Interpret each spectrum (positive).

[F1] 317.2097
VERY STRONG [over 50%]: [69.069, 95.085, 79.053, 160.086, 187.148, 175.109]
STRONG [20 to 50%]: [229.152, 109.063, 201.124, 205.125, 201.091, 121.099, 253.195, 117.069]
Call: Ion formula C20H29O3+; adduct and structure open. Much of the strong signal is not assigned to this ion. RT = 5.8 min

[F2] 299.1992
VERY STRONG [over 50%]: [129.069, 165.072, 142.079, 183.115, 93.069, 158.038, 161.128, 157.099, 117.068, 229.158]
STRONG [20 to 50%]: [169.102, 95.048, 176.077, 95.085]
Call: Ion formula probably C20H27O2+. Much of the strong signal is not assigned to this ion. RT = 5.9 min

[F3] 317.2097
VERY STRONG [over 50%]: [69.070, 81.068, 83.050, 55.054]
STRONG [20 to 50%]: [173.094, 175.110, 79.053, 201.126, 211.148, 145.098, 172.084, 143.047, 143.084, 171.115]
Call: Ion formula C20H29O3+; adduct and structure open. RT = 5.9 min

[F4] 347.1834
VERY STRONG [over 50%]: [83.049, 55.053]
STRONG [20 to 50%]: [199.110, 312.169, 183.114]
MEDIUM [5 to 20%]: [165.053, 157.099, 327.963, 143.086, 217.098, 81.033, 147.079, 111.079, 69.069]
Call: C20H27O5+; most likely C20H26O5 as [M+H]+. No structure assigned. Likely class: Prenol lipids. RT = 5.7 min.
Peak assignments: 55.053: C4H7+; 69.069: C5H9+; 81.033: C5H5O+; 83.049: C5H7O+; 143.086: C11H11+

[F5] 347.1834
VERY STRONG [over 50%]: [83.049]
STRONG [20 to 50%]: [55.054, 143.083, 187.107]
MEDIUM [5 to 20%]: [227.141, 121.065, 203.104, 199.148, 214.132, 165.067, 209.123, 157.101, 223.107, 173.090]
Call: C20H27O5+; most likely C20H26O5 as [M+H]+. No structure assigned. RT = 5.8 min.
Chance of each structure for C20H28O6 [M+H-H2O]+: CC(C)=CC(=O)OC1C2C(CC(C)C3C(O)CC(=O)C13C)OC(=O)C2C (0.13); CC(C)=CC(=O)OC1CC2(C)C(C=C1C)OC1C(O)C(O)C2(C)C12CO2 (0.06); other (0.81)
Peak assignments: 55.054: C4H7+; 83.049: C5H7O+; 121.065: C8H9O+; 157.101: C12H13+; 199.148: C15H19+

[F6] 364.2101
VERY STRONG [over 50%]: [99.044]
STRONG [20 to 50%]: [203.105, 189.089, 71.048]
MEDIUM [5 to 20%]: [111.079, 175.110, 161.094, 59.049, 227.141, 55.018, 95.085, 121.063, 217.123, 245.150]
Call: C20H30NO5+; most likely C20H26O5 as [M+NH4]+. No structure assigned. A better scan would help confirm this. RT = 5.9 min.
Chance of each structure for C20H26O5 [M+NH4]+: CC=C(CO)C(=O)OC1c2c(C)coc2CC23OC2CCC(C)C13C (0.12); Deoxyrupatoripicrin, C=C1C(=O)OC2C=C(C)CCC=C(C)CC(OC(=O)C(=CC)CO)C12 (0.10); other (0.78)
Peak assignments: 55.018: C3H3O+; 59.049: C3H7O+; 71.048: C4H7O+; 95.085: C7H11+; 99.044: C5H7O2+; 217.123: C14H17O2+

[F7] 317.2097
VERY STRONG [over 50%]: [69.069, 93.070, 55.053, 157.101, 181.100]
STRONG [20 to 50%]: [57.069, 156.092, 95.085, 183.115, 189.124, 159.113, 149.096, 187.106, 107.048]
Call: Ion formula C20H29O3+; adduct and structure open. RT = 5.9 min

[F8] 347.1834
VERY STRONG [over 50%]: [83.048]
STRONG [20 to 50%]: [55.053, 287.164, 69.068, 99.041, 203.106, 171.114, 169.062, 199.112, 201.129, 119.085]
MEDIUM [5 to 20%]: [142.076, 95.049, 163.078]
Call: C20H27O5+; most likely C20H26O5 as [M+H]+. No structure assigned. Likely class: Prenol lipids. RT = 5.9 min.
Peak assignments: 55.053: C4H7+; 83.048: C5H7O+; 95.049: C6H7O+; 119.085: C9H11+; 199.112: C14H15O+; 203.106: C13H15O2+; 287.164: C18H23O3+ (C2H4O2 lost)

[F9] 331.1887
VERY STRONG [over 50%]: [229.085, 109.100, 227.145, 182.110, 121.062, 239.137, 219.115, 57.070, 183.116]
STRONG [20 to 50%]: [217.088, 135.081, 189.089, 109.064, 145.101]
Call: Ion formula C20H27O4+; adduct and structure open. RT = 5.8 min

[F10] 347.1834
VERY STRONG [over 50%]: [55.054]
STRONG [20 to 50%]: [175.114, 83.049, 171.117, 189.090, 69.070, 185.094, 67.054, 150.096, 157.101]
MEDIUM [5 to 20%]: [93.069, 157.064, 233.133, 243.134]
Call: C20H27O5+; most likely C20H26O5 as [M+H]+. No structure assigned. RT = 5.8 min.
Peak assignments: 55.054: C4H7+; 67.054: C5H7+; 69.070: C5H9+; 83.049: C5H7O+; 93.069: C7H9+; 157.064: C11H9O+; 157.101: C12H13+; 171.117: C13H15+; 189.090: C12H13O2+; 233.133: C18H17+

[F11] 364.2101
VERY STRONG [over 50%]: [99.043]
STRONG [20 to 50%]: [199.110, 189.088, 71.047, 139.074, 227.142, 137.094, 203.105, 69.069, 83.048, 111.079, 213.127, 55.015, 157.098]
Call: Ion formula C20H30NO5+; adduct and structure open. A better scan would help confirm this. Much of the strong signal is not assigned to this ion. RT = 5.8 min

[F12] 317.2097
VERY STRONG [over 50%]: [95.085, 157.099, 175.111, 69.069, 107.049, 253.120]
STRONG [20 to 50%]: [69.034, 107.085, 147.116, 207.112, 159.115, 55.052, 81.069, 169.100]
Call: Ion formula C20H29O3+; adduct and structure open. RT = 5.9 min

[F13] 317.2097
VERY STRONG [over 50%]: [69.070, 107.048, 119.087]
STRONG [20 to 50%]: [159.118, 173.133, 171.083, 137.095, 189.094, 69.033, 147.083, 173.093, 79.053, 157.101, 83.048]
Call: C20H29O3+; most likely C20H28O3 as [M+H]+. No structure assigned. RT = 5.9 min

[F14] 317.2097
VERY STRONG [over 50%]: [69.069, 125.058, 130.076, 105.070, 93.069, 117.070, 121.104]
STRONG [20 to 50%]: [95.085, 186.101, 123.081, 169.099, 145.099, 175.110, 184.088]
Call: Ion formula C20H29O3+; adduct and structure open. RT = 5.8 min

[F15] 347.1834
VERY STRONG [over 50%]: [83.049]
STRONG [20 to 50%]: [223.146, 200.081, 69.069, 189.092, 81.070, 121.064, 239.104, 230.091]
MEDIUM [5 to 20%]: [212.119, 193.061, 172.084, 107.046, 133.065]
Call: C20H27O5+; most likely C20H26O5 as [M+H]+. No structure assigned. RT = 5.8 min

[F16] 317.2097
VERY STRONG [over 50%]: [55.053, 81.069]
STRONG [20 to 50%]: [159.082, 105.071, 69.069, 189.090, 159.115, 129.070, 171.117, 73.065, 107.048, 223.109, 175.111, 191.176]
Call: C20H29O3+; most likely C20H28O3 as [M+H]+. No structure assigned. RT = 5.8 min

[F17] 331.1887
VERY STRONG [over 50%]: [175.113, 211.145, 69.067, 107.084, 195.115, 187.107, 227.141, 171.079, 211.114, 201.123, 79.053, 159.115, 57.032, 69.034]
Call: Ion formula C20H27O4+; adduct and structure open. Much of the strong signal is not assigned to this ion. RT = 5.8 min

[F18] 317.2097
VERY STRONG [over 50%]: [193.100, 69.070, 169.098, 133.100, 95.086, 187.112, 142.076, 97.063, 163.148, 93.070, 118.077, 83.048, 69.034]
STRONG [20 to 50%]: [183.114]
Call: C20H29O3+; most likely C20H28O3 as [M+H]+. No structure assigned. RT = 5.8 min

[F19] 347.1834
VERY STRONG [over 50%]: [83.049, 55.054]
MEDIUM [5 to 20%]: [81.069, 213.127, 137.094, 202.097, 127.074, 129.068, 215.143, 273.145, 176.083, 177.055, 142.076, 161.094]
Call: C20H27O5+; most likely C20H26O5 as [M+H]+. No structure assigned. Likely class: Prenol lipids. RT = 5.7 min.
Peak assignments: 55.054: C4H7+; 81.069: C6H9+; 83.049: C5H7O+; 127.074: C7H11O2+; 177.055: C10H9O3+; 213.127: C15H17O+; 215.143: C15H19O+

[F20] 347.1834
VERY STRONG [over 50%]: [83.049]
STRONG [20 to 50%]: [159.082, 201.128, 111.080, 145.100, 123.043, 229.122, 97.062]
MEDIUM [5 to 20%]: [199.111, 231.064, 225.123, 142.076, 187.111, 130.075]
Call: C20H27O5+; most likely C20H26O5 as [M+H]+. No structure assigned. Likely class: Prenol lipids. RT = 5.9 min.
Peak assignments: 83.049: C5H7O+; 111.080: C7H11O+; 187.111: C13H15O+; 199.111: C14H15O+; 201.128: C14H17O+; 229.122: C15H17O2+

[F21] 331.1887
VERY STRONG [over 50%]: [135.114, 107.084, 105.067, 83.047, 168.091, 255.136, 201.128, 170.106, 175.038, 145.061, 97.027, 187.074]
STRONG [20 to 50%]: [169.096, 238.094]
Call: Ion formula probably C20H27O4+. Much of the strong signal is not assigned to this ion. RT = 5.8 min

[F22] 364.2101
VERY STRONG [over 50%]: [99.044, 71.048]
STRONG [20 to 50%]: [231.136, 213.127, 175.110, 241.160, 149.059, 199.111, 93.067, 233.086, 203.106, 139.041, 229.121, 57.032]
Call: Ion formula C20H30NO5+; adduct and structure open. RT = 5.7 min

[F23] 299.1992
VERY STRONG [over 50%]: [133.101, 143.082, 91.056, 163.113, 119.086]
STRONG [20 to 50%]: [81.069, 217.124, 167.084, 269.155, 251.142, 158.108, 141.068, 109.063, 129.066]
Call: Ion formula probably C20H27O2+. RT = 5.9 min

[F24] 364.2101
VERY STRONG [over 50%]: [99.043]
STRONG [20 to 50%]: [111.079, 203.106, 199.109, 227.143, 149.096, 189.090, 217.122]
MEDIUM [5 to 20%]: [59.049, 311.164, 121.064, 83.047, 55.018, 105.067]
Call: Ion formula C20H30NO5+; adduct and structure open. A better scan would help confirm this. RT = 5.8 min

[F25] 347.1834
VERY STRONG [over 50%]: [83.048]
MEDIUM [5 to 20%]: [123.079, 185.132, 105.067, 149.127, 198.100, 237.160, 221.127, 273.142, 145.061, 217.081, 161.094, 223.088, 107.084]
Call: Ion formula probably C20H27O5+. RT = 5.8 min

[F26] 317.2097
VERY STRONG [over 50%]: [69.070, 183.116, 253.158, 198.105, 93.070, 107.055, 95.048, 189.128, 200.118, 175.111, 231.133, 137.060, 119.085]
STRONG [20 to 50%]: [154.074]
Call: Ion formula C20H29O3+; adduct and structure open. RT = 5.8 min

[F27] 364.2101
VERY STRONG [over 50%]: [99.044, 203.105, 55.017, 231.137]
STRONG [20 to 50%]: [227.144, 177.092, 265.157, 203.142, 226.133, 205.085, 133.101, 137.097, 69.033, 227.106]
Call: C20H30NO5+; most likely C20H26O5 as [M+NH4]+. No structure assigned. RT = 5.9 min

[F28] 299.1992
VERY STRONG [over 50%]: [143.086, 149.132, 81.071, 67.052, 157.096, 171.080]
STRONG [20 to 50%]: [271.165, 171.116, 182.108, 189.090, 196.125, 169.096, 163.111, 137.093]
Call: Ion formula C20H27O2+; adduct and structure open. RT = 5.9 min

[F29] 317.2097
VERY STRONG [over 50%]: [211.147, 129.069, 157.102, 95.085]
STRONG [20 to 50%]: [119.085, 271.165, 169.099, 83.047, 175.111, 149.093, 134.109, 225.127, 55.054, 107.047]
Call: Ion formula C20H29O3+; adduct and structure open. RT = 5.8 min

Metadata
Species: Sandwithia guyanensis
MS platform: 6520 Quadrupole Time-of-Flight LC/MS
Preparation in this study: Bark extract fractionated chromatographically; fractions analysed by LC-MS/MS in positive mode on an Agilent 6520 QTOF.
Material: bark
Fraction: F5
Title: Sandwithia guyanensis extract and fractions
Tags: Sandwithia, Euphorbiaceae
